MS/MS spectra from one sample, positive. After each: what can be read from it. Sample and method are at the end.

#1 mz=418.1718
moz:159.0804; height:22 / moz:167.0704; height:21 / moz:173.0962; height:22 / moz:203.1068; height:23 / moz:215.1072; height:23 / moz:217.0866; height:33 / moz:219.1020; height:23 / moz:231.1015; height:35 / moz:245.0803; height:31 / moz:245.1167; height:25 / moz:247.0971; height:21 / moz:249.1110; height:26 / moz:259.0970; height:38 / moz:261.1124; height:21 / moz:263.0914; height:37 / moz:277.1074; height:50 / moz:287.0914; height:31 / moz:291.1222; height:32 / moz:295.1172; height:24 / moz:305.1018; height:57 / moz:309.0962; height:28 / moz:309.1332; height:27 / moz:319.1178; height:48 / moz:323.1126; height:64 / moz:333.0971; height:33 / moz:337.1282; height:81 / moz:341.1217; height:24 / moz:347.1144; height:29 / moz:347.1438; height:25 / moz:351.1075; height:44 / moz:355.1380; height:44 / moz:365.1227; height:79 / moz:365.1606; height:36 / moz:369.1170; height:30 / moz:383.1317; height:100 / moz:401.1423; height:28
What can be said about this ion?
C18H28NO10+; most likely C18H24O10 as [M+NH4]+. No structure assigned. Retention 4.5 min.
Peak formulas, by exact mass: 159.0804 C11H11O+; 167.0704 C9H11O3+; 173.0962 C12H13O+; 203.1068 C13H15O2+; 215.1072 C14H15O2+; 217.0866 C13H13O3+; 219.1020 C13H15O3+; 245.1167 C15H17O3+; 249.1110 C14H17O4+; 259.0970 C15H15O4+; 261.1124 C15H17O4+; 277.1074 C15H17O5+; 287.0914 C16H15O5+; 291.1222 C16H19O5+; 295.1172 C15H19O6+; 305.1018 C16H17O6+; 309.0962 C15H17O7+; 309.1332 C16H21O6+; 319.1178 C17H19O6+ (CH9NO4 lost); 323.1126 C16H19O7+ (C2H9NO3 lost); 333.0971 C17H17O7+ (CH11NO3 lost); 337.1282 C17H21O7+ (CH7NO3 lost); 341.1217 C16H21O8+ (C2H7NO2 lost); 347.1144 C18H19O7+ (H9NO3 lost); 351.1075 C17H19O8+ (CH9NO2 lost); 355.1380 C17H23O8+ (CH5NO2 lost); 365.1227 C18H21O8+ (2 H2O + NH3 lost); 369.1170 C17H21O9+ (CH7NO lost); 401.1423 C18H25O10+ (NH3 lost)

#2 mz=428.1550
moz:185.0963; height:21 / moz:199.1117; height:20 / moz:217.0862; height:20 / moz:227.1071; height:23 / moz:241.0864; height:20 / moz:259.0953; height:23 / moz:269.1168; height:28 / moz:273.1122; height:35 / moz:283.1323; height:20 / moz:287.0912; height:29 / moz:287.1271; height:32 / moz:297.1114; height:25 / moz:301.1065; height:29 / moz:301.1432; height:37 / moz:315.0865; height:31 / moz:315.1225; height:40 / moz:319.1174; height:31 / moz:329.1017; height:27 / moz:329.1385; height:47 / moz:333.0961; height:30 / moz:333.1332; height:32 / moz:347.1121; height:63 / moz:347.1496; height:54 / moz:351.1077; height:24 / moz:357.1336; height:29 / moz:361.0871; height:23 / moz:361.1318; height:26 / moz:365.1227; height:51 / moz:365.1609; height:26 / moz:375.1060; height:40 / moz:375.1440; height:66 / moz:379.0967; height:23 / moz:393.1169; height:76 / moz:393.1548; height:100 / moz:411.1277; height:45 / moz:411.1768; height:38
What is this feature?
C19H26NO10+; most likely C19H22O10 as [M+NH4]+. No structure assigned. Retention 4.5 min.
Peak formulas, by exact mass: 185.0963 C13H13O+; 199.1117 C14H15O+; 217.0862 C13H13O3+; 227.1071 C15H15O2+; 259.0953 C15H15O4+; 269.1168 C17H17O3+; 273.1122 C16H17O4+; 283.1323 C18H19O3+; 287.0912 C16H15O5+; 287.1271 C17H19O4+; 297.1114 C18H17O4+; 301.1065 C17H17O5+; 301.1432 C18H21O4+; 315.0865 C17H15O6+; 315.1225 C18H19O5+; 319.1174 C17H19O6+; 329.1017 C18H17O6+ (CH9NO4 lost); 333.0961 C17H17O7+ (C2H9NO3 lost); 333.1332 C18H21O6+ (CH5NO4 lost); 347.1121 C18H19O7+ (CH7NO3 lost); 351.1077 C17H19O8+ (C2H7NO2 lost); 365.1227 C18H21O8+ (CH5NO2 lost); 375.1060 C19H19O8+ (2 H2O + NH3 lost); 393.1169 C19H21O9+ (H2O + NH3 lost); 411.1277 C19H23O10+ (NH3 lost)

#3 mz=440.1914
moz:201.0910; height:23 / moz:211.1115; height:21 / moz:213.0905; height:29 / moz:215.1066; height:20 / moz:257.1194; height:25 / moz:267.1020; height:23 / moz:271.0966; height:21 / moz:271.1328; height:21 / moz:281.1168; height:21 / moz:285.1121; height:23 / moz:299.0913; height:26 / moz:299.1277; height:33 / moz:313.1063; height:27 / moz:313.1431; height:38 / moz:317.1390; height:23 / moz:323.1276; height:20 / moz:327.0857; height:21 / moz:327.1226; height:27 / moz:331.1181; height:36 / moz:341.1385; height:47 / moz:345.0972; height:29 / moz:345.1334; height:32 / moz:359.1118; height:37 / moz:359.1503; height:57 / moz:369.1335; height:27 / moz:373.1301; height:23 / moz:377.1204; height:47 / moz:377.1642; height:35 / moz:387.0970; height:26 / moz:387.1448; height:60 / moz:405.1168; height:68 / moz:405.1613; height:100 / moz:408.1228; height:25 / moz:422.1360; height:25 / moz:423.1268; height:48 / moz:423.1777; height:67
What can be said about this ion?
Ion formula C21H30NO9+; adduct and structure open. Retention 4.5 min.
Peak formulas, by exact mass: 201.0910 C13H13O2+; 211.1115 C15H15O+; 213.0905 C14H13O2+; 215.1066 C14H15O2+; 257.1194 C19H15N+•; 271.1328 C17H19O3+; 281.1168 C18H17O3+; 299.1277 C18H19O4+; 313.1063 C18H17O5+; 313.1431 C19H21O4+; 317.1390 C18H21O5+; 323.1276 C20H19O4+; 327.0857 C18H15O6+; 327.1226 C19H19O5+; 331.1181 C18H19O6+; 341.1385 C20H21O5+ (CH9NO4 lost); 345.0972 C18H17O7+ (C3H13NO2 lost); 345.1334 C19H21O6+ (C2H9NO3 lost); 359.1118 C19H19O7+ (C2H11NO2 lost); 359.1503 C20H23O6+ (CH7NO3 lost); 369.1335 C21H21O6+ (H9NO3 lost); 373.1301 C20H21O7+ (CH9NO2 lost); 387.1448 C21H23O7+ (2 H2O + NH3 lost)

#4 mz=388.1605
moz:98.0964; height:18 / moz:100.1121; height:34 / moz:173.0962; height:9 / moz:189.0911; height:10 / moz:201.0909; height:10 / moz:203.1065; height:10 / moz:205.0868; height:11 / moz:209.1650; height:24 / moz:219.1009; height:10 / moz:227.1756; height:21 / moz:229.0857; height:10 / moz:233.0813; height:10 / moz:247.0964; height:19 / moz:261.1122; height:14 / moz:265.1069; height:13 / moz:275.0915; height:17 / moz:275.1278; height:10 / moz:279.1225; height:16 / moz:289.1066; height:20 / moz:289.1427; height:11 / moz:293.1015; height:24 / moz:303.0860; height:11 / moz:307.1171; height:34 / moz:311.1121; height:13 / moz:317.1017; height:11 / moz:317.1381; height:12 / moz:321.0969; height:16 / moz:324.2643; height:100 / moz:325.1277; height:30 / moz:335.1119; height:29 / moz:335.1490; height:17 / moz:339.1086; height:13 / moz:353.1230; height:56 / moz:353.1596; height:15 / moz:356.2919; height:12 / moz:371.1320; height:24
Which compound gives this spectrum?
Ion formula C17H26NO9+; adduct and structure open. Likely class: Prenol lipids. Retention 4.3 min.
Peak formulas, by exact mass: 173.0962 C12H13O+; 189.0911 C12H13O2+; 201.0909 C13H13O2+; 203.1065 C13H15O2+; 205.0868 C12H13O3+; 219.1009 C13H15O3+; 229.0857 C14H13O3+; 247.0964 C14H15O4+; 261.1122 C15H17O4+; 265.1069 C14H17O5+; 275.0915 C15H15O5+; 275.1278 C16H19O4+; 279.1225 C15H19O5+; 289.1066 C16H17O5+ (CH9NO4 lost); 293.1015 C15H17O6+ (C2H9NO3 lost); 303.0860 C16H15O6+ (CH11NO3 lost); 307.1171 C16H19O6+ (CH7NO3 lost); 311.1121 C15H19O7+ (C2H7NO2 lost); 317.1017 C17H17O6+ (H9NO3 lost); 321.0969 C16H17O7+ (CH9NO2 lost); 325.1277 C16H21O7+ (CH5NO2 lost); 335.1119 C17H19O7+ (2 H2O + NH3 lost); 339.1086 C16H19O8+ (CH7NO lost); 353.1230 C17H21O8+ (H2O + NH3 lost); 371.1320 C17H23O9+ (NH3 lost)

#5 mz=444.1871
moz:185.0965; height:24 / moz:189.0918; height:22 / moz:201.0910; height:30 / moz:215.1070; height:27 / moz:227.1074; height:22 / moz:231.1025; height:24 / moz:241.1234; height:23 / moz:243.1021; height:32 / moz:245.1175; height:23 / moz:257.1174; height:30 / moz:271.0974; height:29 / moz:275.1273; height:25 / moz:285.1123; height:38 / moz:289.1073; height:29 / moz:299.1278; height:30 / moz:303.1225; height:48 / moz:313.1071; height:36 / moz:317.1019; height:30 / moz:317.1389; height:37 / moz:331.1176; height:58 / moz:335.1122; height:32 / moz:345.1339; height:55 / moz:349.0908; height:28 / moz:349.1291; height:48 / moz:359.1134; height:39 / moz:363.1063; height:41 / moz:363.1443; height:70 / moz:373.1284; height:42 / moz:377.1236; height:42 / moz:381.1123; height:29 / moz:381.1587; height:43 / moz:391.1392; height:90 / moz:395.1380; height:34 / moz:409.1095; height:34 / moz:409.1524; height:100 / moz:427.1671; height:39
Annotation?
C20H30NO10+; most likely C20H26O10 as [M+NH4]+. No structure assigned. Retention 4.6 min.
Peak formulas, by exact mass: 185.0965 C13H13O+; 189.0918 C12H13O2+; 201.0910 C13H13O2+; 215.1070 C14H15O2+; 227.1074 C15H15O2+; 231.1025 C14H15O3+; 241.1234 C16H17O2+; 243.1021 C15H15O3+; 245.1175 C15H17O3+; 275.1273 C16H19O4+; 285.1123 C17H17O4+; 299.1278 C18H19O4+; 303.1225 C17H19O5+; 313.1071 C18H17O5+; 317.1019 C17H17O6+; 317.1389 C18H21O5+; 331.1176 C18H19O6+; 335.1122 C17H19O7+; 345.1339 C19H21O6+ (CH9NO4 lost); 349.0908 C17H17O8+ (C3H13NO2 lost); 349.1291 C18H21O7+ (C2H9NO3 lost); 359.1134 C19H19O7+ (CH11NO3 lost); 363.1063 C18H19O8+ (C2H11NO2 lost); 363.1443 C19H23O7+ (CH7NO3 lost); 373.1284 C20H21O7+ (H9NO3 lost); 377.1236 C19H21O8+ (CH9NO2 lost); 391.1392 C20H23O8+ (2 H2O + NH3 lost)

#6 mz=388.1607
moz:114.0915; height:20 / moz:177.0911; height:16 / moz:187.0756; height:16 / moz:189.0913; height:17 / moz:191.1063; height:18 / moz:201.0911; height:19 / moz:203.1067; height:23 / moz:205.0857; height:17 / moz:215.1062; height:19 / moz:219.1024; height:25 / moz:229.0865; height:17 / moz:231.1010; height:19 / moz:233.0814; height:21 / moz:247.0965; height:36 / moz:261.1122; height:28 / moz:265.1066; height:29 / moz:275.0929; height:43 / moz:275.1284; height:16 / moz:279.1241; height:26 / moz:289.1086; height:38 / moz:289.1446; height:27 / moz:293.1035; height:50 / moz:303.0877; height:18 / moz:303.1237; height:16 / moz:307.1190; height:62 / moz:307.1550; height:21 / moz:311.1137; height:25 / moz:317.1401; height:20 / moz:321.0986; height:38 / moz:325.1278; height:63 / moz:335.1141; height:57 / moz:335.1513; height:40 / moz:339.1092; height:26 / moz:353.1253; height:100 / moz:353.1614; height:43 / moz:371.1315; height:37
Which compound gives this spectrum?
Ion formula C17H26NO9+; adduct and structure open. Likely class: Prenol lipids. Retention 4.5 min.
Peak formulas, by exact mass: 177.0911 C11H13O2+; 187.0756 C12H11O2+; 189.0913 C12H13O2+; 191.1063 C12H15O2+; 201.0911 C13H13O2+; 203.1067 C13H15O2+; 205.0857 C12H13O3+; 215.1062 C14H15O2+; 219.1024 C13H15O3+; 229.0865 C14H13O3+; 231.1010 C14H15O3+; 247.0965 C14H15O4+; 261.1122 C15H17O4+; 265.1066 C14H17O5+; 275.0929 C15H15O5+; 275.1284 C16H19O4+; 279.1241 C15H19O5+; 289.1086 C16H17O5+ (CH9NO4 lost); 293.1035 C15H17O6+ (C2H9NO3 lost); 303.0877 C16H15O6+ (CH11NO3 lost); 307.1190 C16H19O6+ (CH7NO3 lost); 311.1137 C15H19O7+ (C2H7NO2 lost); 321.0986 C16H17O7+ (CH9NO2 lost); 325.1278 C16H21O7+ (CH5NO2 lost); 335.1141 C17H19O7+ (2 H2O + NH3 lost); 339.1092 C16H19O8+ (CH7NO lost)

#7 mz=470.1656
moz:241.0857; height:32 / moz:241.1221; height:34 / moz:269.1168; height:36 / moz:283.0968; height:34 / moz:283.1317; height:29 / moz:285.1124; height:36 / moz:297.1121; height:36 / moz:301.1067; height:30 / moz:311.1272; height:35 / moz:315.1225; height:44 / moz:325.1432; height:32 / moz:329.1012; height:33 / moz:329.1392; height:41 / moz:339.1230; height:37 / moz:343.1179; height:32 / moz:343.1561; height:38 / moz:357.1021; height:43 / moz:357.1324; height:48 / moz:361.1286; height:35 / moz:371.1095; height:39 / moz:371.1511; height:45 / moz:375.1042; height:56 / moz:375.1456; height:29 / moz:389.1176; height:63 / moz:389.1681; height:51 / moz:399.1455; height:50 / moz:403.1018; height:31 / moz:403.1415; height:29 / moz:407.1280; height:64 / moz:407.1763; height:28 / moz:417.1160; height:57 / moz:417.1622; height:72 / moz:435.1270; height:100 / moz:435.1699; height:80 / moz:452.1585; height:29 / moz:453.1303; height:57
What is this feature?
Tentative composition C21H28NO11+. This ion alone may not settle the call. Retention 4.3 min.
Peak formulas, by exact mass: 241.0857 C15H13O3+; 241.1221 C16H17O2+; 269.1168 C17H17O3+; 283.1317 C18H19O3+; 285.1124 C17H17O4+; 297.1121 C18H17O4+; 301.1067 C17H17O5+; 311.1272 C19H19O4+; 315.1225 C18H19O5+; 325.1432 C20H21O4+; 329.1012 C18H17O6+; 329.1392 C19H21O5+; 339.1230 C20H19O5+; 343.1179 C19H19O6+; 357.1324 C20H21O6+; 361.1286 C19H21O7+; 375.1456 C20H23O7+ (CH5NO4 lost); 403.1018 C20H19O9+ (CH9NO2 lost); 417.1160 C21H21O9+ (2 H2O + NH3 lost); 417.1622 C18H27NO10+•; 435.1270 C21H23O10+ (H2O + NH3 lost)

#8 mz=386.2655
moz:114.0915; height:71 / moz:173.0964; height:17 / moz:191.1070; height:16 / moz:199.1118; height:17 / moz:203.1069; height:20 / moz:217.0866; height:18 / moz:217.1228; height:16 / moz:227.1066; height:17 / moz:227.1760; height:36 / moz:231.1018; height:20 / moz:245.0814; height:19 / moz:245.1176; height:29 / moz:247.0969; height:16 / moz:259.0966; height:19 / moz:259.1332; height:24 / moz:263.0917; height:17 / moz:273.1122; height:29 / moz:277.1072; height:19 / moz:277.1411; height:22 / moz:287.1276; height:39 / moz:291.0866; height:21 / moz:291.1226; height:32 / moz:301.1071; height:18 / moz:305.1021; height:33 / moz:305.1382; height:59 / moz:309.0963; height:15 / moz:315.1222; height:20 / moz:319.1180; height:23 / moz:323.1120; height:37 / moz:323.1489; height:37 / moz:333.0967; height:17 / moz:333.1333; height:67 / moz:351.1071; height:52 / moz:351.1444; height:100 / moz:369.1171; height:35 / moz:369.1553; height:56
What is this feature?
Ion formula C19H36N3O5+; adduct and structure open. This scan alone may not settle the call. Some main peaks are unassigned, so the spectrum may be mixed. Retention 4.6 min.

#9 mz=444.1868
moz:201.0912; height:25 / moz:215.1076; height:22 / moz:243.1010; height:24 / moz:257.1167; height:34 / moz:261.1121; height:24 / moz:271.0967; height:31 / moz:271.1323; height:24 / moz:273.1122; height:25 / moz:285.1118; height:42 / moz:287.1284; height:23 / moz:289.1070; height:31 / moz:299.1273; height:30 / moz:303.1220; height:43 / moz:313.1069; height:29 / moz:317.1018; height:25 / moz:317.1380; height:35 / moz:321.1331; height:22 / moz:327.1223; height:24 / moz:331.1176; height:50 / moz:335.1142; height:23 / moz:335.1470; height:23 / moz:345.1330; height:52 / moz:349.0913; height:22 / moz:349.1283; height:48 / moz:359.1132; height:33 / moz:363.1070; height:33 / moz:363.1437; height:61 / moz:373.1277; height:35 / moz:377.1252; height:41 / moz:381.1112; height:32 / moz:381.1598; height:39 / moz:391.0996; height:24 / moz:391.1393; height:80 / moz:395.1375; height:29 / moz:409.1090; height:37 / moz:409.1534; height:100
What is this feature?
C20H30NO10+; most likely C20H26O10 as [M+NH4]+. No structure assigned. Retention 4.5 min.
Peak formulas, by exact mass: 201.0912 C13H13O2+; 215.1076 C14H15O2+; 243.1010 C15H15O3+; 261.1121 C15H17O4+; 271.1323 C17H19O3+; 285.1118 C17H17O4+; 287.1284 C17H19O4+; 299.1273 C18H19O4+; 303.1220 C17H19O5+; 313.1069 C18H17O5+; 317.1018 C17H17O6+; 317.1380 C18H21O5+; 321.1331 C17H21O6+; 327.1223 C19H19O5+; 331.1176 C18H19O6+; 335.1142 C17H19O7+; 345.1330 C19H21O6+ (CH9NO4 lost); 349.0913 C17H17O8+ (C3H13NO2 lost); 349.1283 C18H21O7+ (C2H9NO3 lost); 359.1132 C19H19O7+ (CH11NO3 lost); 363.1070 C18H19O8+ (C2H11NO2 lost); 363.1437 C19H23O7+ (CH7NO3 lost); 373.1277 C20H21O7+ (H9NO3 lost); 377.1252 C19H21O8+ (CH9NO2 lost); 391.1393 C20H23O8+ (2 H2O + NH3 lost)

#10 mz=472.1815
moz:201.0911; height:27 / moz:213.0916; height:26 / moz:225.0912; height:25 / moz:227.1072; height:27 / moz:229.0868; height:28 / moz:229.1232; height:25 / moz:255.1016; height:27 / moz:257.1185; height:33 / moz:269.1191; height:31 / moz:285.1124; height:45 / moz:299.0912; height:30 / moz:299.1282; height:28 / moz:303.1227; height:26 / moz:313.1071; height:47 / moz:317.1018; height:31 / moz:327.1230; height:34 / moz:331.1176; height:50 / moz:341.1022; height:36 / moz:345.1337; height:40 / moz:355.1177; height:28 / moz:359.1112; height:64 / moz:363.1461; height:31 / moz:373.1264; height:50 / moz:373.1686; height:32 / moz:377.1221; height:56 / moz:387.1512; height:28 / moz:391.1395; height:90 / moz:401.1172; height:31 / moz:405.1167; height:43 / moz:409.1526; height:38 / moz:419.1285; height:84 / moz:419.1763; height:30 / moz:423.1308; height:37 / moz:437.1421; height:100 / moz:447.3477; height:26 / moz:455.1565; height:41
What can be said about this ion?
Ion formula C21H30NO11+; adduct and structure open. Retention 4.5 min.
Peak formulas, by exact mass: 201.0911 C13H13O2+; 213.0916 C14H13O2+; 225.0912 C15H13O2+; 227.1072 C15H15O2+; 229.0868 C14H13O3+; 229.1232 C15H17O2+; 255.1016 C16H15O3+; 257.1185 C16H17O3+; 299.1282 C18H19O4+; 303.1227 C17H19O5+; 313.1071 C18H17O5+; 327.1230 C19H19O5+; 331.1176 C18H19O6+; 341.1022 C19H17O6+; 345.1337 C19H21O6+; 355.1177 C20H19O6+; 359.1112 C19H19O7+; 373.1264 C20H21O7+ (CH9NO4 lost); 377.1221 C19H21O8+ (C2H9NO3 lost); 387.1512 C17H25NO9+•; 391.1395 C20H23O8+ (CH7NO3 lost); 405.1167 C20H21O9+ (CH9NO2 lost); 423.1308 C20H23O10+ (CH7NO lost); 455.1565 C21H27O11+ (NH3 lost)

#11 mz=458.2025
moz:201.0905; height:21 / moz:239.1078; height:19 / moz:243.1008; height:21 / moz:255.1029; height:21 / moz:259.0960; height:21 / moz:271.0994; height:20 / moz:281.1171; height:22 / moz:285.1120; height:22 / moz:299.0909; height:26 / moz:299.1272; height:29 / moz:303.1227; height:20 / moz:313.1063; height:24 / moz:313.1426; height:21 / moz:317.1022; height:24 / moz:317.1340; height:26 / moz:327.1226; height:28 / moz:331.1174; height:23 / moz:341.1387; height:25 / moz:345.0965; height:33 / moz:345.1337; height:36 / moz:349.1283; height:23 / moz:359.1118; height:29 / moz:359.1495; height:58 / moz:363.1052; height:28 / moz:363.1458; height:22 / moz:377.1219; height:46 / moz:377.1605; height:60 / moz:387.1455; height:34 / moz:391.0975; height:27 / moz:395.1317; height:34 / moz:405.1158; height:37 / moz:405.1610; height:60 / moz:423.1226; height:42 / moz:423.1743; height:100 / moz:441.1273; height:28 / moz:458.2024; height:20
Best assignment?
Ion formula C21H32NO10+; adduct and structure open. Retention 4.3 min.
Peak formulas, by exact mass: 201.0905 C13H13O2+; 239.1078 C16H15O2+; 243.1008 C15H15O3+; 281.1171 C18H17O3+; 299.1272 C18H19O4+; 313.1063 C18H17O5+; 313.1426 C19H21O4+; 327.1226 C19H19O5+; 331.1174 C18H19O6+; 341.1387 C20H21O5+; 345.0965 C18H17O7+; 345.1337 C19H21O6+; 349.1283 C18H21O7+; 359.1118 C19H19O7+ (C2H13NO3 lost); 359.1495 C20H23O6+ (CH9NO4 lost); 363.1458 C19H23O7+ (C2H9NO3 lost); 377.1219 C19H21O8+ (C2H11NO2 lost); 377.1605 C20H25O7+ (CH7NO3 lost); 387.1455 C21H23O7+ (H9NO3 lost); 395.1317 C19H23O9+ (C2H9NO lost); 405.1610 C17H27NO10+•; 458.2024 C21H32NO10+ precursor

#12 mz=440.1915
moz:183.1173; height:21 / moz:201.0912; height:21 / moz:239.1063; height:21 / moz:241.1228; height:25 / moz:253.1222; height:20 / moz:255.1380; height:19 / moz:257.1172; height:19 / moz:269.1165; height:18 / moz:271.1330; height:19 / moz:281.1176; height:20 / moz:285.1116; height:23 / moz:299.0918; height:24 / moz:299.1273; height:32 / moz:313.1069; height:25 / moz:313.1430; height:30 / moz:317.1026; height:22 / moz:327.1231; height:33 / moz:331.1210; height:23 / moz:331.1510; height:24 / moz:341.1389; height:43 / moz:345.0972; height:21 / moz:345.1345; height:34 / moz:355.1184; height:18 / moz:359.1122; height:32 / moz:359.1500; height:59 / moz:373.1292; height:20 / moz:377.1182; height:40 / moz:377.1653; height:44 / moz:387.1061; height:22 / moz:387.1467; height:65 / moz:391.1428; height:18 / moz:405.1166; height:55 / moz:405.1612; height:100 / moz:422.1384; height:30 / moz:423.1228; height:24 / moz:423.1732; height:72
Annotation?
Ion formula C21H30NO9+; adduct and structure open. This scan alone may not settle the call. Retention 4.6 min.

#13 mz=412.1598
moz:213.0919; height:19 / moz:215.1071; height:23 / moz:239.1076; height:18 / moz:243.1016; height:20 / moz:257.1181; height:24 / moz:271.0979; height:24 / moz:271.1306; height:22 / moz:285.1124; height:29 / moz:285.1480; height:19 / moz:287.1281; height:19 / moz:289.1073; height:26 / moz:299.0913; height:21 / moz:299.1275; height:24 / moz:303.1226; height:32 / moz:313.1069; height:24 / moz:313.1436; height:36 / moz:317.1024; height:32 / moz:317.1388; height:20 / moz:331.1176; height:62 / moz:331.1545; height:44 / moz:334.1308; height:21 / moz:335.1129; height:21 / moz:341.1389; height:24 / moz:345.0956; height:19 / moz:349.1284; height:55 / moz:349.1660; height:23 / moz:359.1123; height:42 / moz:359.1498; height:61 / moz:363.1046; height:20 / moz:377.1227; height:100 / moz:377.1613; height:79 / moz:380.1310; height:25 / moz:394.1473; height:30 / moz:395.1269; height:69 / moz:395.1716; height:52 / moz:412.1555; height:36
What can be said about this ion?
C19H26NO9+; most likely C19H22O9 as [M+NH4]+. No structure assigned. Retention 4.6 min.
Peak formulas, by exact mass: 213.0919 C14H13O2+; 215.1071 C14H15O2+; 239.1076 C16H15O2+; 243.1016 C15H15O3+; 257.1181 C16H17O3+; 271.0979 C16H15O4+; 285.1124 C17H17O4+; 285.1480 C18H21O3+; 287.1281 C17H19O4+; 289.1073 C16H17O5+; 299.0913 C17H15O5+; 299.1275 C18H19O4+; 303.1226 C17H19O5+; 313.1069 C18H17O5+ (CH9NO4 lost); 317.1024 C17H17O6+ (C2H9NO3 lost); 317.1388 C18H21O5+ (CH5NO4 lost); 331.1176 C18H19O6+ (CH7NO3 lost); 335.1129 C17H19O7+ (C2H7NO2 lost); 345.0956 C18H17O7+ (CH9NO2 lost); 349.1284 C18H21O7+ (CH5NO2 lost); 359.1123 C19H19O7+ (2 H2O + NH3 lost); 377.1227 C19H21O8+ (H2O + NH3 lost); 412.1555 C19H26NO9+ precursor

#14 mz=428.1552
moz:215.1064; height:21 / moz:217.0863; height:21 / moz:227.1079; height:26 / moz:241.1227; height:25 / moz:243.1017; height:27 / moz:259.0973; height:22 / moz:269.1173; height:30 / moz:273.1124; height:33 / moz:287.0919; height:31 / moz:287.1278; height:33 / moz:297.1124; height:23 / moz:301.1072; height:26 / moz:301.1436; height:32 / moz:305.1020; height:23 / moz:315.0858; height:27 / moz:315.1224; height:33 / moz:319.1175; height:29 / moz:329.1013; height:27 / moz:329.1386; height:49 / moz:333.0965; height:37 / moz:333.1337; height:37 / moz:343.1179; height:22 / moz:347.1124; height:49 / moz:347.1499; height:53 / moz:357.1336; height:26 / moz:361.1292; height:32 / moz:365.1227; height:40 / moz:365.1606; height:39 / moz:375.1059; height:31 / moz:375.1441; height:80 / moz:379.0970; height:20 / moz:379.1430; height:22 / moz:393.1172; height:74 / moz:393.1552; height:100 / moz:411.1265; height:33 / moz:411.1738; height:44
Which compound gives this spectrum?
C19H26NO10+; most likely C19H22O10 as [M+NH4]+. No structure assigned. Retention 4.6 min.
Peak formulas, by exact mass: 215.1064 C14H15O2+; 217.0863 C13H13O3+; 227.1079 C15H15O2+; 241.1227 C16H17O2+; 243.1017 C15H15O3+; 259.0973 C15H15O4+; 269.1173 C17H17O3+; 273.1124 C16H17O4+; 287.0919 C16H15O5+; 287.1278 C17H19O4+; 297.1124 C18H17O4+; 301.1072 C17H17O5+; 301.1436 C18H21O4+; 305.1020 C16H17O6+; 315.0858 C17H15O6+; 315.1224 C18H19O5+; 319.1175 C17H19O6+; 329.1013 C18H17O6+ (CH9NO4 lost); 333.0965 C17H17O7+ (C2H9NO3 lost); 333.1337 C18H21O6+ (CH5NO4 lost); 347.1124 C18H19O7+ (CH7NO3 lost); 365.1227 C18H21O8+ (CH5NO2 lost); 375.1059 C19H19O8+ (2 H2O + NH3 lost); 393.1172 C19H21O9+ (H2O + NH3 lost)

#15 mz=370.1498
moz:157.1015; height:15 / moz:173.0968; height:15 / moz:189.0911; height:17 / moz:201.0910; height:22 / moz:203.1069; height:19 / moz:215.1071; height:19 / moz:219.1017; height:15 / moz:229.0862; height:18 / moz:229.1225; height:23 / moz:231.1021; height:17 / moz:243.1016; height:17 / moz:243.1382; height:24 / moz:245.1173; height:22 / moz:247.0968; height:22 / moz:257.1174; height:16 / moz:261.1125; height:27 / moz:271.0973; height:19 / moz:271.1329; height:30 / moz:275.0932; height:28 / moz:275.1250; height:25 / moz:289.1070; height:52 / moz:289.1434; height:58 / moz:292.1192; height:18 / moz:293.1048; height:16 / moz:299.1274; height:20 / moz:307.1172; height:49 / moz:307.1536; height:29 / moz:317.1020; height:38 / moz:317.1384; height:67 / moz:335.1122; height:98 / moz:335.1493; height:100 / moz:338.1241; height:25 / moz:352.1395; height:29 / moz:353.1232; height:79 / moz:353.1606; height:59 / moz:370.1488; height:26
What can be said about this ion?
Ion formula C17H24NO8+; adduct and structure open. Retention 4.5 min.
Peak formulas, by exact mass: 157.1015 C12H13+; 173.0968 C12H13O+; 189.0911 C12H13O2+; 201.0910 C13H13O2+; 203.1069 C13H15O2+; 215.1071 C14H15O2+; 219.1017 C13H15O3+; 229.0862 C14H13O3+; 229.1225 C15H17O2+; 231.1021 C14H15O3+; 243.1016 C15H15O3+; 243.1382 C16H19O2+; 245.1173 C15H17O3+; 247.0968 C14H15O4+; 257.1174 C16H17O3+; 261.1125 C15H17O4+; 271.0973 C16H15O4+ (CH9NO4 lost); 289.1070 C16H17O5+ (CH7NO3 lost); 292.1192 C15H18NO5+ (C2H6O3 lost); 307.1172 C16H19O6+ (CH5NO2 lost); 317.1020 C17H17O6+ (2 H2O + NH3 lost); 335.1122 C17H19O7+ (H2O + NH3 lost); 338.1241 C16H20NO7+ (CH4O lost); 352.1395 C17H22NO7+ (H2O lost); 353.1232 C17H21O8+ (NH3 lost); 370.1488 C17H24NO8+ precursor

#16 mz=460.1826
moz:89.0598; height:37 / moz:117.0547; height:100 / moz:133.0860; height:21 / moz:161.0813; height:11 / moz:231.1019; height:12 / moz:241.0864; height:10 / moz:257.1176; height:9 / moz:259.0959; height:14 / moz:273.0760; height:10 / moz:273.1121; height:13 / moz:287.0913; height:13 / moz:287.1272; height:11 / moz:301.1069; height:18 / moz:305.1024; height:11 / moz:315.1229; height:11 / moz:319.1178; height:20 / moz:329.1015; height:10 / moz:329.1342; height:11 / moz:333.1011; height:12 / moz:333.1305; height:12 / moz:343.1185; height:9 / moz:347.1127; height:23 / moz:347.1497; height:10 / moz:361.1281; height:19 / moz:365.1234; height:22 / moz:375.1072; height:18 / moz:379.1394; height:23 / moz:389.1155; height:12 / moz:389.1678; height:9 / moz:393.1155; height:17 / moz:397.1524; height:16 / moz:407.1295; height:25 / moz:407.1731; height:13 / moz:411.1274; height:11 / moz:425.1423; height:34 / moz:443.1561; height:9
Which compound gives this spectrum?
C20H30NO11+; most likely C20H26O11 as [M+NH4]+. No structure assigned. Retention 4.6 min.
Peak formulas, by exact mass: 89.0598 C4H9O2+; 117.0547 C5H9O3+; 133.0860 C6H13O3+; 161.0813 C7H13O4+; 231.1019 C14H15O3+; 241.0864 C15H13O3+; 287.1272 C17H19O4+; 301.1069 C17H17O5+; 315.1229 C18H19O5+; 319.1178 C17H19O6+; 329.1015 C18H17O6+; 343.1185 C19H19O6+; 347.1127 C18H19O7+; 347.1497 C19H23O6+; 361.1281 C19H21O7+ (CH9NO4 lost); 365.1234 C18H21O8+ (C2H9NO3 lost); 375.1072 C19H19O8+ (CH11NO3 lost); 379.1394 C19H23O8+ (CH7NO3 lost); 411.1274 C19H23O10+ (CH7NO lost); 425.1423 C20H25O10+ (H2O + NH3 lost); 443.1561 C20H27O11+ (NH3 lost)

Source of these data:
Source given for the study: environmental samples
Instrument: Q Exactive
Study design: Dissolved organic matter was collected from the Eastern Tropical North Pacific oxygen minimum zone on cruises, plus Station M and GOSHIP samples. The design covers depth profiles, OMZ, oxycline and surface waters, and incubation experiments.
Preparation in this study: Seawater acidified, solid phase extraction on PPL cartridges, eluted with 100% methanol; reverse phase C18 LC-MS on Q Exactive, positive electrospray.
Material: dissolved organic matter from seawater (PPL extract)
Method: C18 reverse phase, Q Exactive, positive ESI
Extract: solid phase extraction (PPL), methanol
Data set: Lab ETNP 2017 and 2018
Repository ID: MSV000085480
